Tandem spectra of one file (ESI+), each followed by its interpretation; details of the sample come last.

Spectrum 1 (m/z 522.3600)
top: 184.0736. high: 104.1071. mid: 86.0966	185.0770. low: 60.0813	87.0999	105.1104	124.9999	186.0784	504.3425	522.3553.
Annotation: Small ions: 104.1071 C5H14NO+, 86.0966 C5H12N+, 60.0813 C3H10N+. Often a marker: 104.1071 (choline); isomers are possible. RT = 6.2 min

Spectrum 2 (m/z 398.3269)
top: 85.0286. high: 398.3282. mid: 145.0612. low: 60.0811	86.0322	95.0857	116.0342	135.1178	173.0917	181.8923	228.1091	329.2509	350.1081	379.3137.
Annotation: The ion is C23H44NO4+. Likely class: Fatty Acyls. This scan alone may not settle the call. RT = 6.1 min.
Peaks:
  398.3282 = precursor
  116.0342 = C4H6NO3+
  85.0286 = C4H5O2+
  60.0811 = C3H10N+

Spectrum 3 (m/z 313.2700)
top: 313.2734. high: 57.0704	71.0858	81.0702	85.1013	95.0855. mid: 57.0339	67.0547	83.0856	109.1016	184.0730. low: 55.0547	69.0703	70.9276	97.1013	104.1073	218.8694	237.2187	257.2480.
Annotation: Small ions: 109.1016 C8H13+, 104.1073 C5H14NO+, 97.1013 C7H13+, 95.0855 C7H11+, 85.1013 C6H13+, 83.0856 C6H11+, 81.0702 C6H9+, 71.0858 C5H11+, 69.0703 C5H9+, 67.0547 C5H7+, 57.0704 C4H9+, 57.0339 C3H5O+, 55.0547 C4H7+. RT = 6.0 min

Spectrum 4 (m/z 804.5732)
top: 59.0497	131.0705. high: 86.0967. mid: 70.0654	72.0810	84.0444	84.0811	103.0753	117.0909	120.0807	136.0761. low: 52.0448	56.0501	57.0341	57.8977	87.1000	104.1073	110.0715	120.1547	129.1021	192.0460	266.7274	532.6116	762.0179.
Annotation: Ion formula probably C46H82N3O4S2+. This ion alone may not settle the call. RT = 6.2 min.
Peaks:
  136.0761 = C8H10NO+
  131.0705 = C6H11O3+
  120.0807 = C8H10N+
  117.0909 = C6H13O2+
  110.0715 = C5H8N3+
  104.1073 = C5H14NO+
  103.0753 = C5H11O2+
  86.0967 = C5H12N+
  84.0811 = C5H10N+
  84.0444 = C4H6NO+
  72.0810 = C4H10N+
  70.0654 = C4H8N+
  59.0497 = C3H7O+
  56.0501 = C3H6N+

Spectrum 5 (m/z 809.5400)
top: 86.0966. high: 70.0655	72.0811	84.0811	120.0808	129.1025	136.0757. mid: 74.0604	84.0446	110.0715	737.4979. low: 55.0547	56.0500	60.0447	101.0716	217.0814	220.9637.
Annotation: Small ions: 136.0757 C8H10NO+, 120.0808 C8H10N+, 110.0715 C5H8N3+, 101.0716 C4H9N2O+, 86.0966 C5H12N+, 84.0811 C5H10N+, 84.0446 C4H6NO+, 74.0604 C3H8NO+, 72.0811 C4H10N+, 70.0655 C4H8N+, 60.0447 C2H6NO+, 56.0500 C3H6N+, 55.0547 C4H7+. Often a marker: 136.0757 (tyrosine immonium), 120.0808 (phenylalanine immonium), 86.0966 (leucine or isoleucine immonium); isomers are possible. RT = 6.1 min

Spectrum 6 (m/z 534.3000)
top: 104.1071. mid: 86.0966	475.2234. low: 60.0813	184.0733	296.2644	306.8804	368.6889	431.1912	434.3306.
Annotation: Small ions: 104.1071 C5H14NO+, 86.0966 C5H12N+. Often a marker: 104.1071 (choline); isomers are possible. RT = 6.2 min

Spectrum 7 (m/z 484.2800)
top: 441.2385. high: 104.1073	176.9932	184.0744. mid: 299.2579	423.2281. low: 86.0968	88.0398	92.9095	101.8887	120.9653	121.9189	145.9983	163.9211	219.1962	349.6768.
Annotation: Tentatively the lipid LPE O-18:3 (C23H44NO6P, [M+Na]+). RT = 6.1 min.
Peaks:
  441.2385 = C21H39NaO6P+
  423.2281 = C21H37NaO5P+
  299.2579 = C18H35O3+
  219.1962 = C12H27O3+
  176.9932 = C3H7NaO5P+
  145.9983 = C2H6NNaO3P+
  104.1073 = C5H14NO+
  88.0398 = C3H6NO2+
  86.0968 = C5H12N+

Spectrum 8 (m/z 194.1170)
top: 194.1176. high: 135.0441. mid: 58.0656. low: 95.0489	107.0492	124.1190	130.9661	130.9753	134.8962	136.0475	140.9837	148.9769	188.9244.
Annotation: [M]+ of C11H16NO2; best candidate, uncertain: (4-carboxyphenyl)methyl-trimethylazanium, C[N+](C)(C)Cc1ccc(C(=O)O)cc1. RT = 6.1 min.
Possible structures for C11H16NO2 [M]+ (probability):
  (4-carboxyphenyl)methyl-trimethylazanium, C[N+](C)(C)Cc1ccc(C(=O)O)cc1 56%
  (3-carboxyphenyl)methyl-trimethylazanium, C[N+](C)(C)Cc1cccc(C(=O)O)c1 6%
  none of these 38%
Peaks:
  194.1176 = precursor
  135.0441 = C8H7O2+
  58.0656 = C3H8N+

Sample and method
Source: Mus musculus
Mass spectrometer: Q Exactive
Extract: methanol-water (1:1)
Method: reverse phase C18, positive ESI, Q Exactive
Material: caecum
Dataset: ABX 3D Mouse Plates 1-16
